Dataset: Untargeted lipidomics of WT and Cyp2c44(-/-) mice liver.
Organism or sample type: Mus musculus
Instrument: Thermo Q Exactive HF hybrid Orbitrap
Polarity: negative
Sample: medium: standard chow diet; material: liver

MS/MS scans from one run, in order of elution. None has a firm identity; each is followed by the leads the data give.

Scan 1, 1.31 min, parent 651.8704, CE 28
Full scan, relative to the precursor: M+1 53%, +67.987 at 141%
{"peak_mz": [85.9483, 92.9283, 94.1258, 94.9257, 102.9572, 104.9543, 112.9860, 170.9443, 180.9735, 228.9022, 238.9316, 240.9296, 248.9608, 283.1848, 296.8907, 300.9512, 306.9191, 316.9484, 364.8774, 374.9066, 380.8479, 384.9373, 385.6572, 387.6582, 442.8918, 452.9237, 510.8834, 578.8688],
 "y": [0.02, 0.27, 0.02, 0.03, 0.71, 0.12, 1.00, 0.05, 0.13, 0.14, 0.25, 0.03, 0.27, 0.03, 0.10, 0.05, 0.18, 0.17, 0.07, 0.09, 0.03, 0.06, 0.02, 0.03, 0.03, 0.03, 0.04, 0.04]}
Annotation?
Likely inorganic or metal-containing ion. (p = 0.80)

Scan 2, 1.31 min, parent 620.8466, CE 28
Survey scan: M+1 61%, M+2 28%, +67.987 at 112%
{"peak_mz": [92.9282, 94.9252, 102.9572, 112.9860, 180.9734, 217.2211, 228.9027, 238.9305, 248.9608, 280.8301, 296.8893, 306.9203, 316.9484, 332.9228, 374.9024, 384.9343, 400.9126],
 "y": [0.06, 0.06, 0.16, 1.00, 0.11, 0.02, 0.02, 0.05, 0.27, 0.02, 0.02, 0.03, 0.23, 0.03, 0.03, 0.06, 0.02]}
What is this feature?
Likely inorganic or metal-containing ion. (p = 0.80)

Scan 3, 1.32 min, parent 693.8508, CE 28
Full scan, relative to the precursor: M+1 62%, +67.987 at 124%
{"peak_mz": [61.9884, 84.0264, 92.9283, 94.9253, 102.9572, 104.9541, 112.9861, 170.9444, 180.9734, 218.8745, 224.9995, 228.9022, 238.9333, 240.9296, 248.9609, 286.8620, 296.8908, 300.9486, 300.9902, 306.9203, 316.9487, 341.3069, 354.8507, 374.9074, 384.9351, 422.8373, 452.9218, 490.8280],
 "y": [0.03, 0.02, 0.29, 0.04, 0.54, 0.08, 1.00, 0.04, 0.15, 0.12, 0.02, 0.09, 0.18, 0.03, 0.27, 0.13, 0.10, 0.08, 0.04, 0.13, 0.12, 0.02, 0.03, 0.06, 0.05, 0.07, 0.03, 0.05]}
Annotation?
Likely inorganic or metal-containing ion. (p = 0.80)
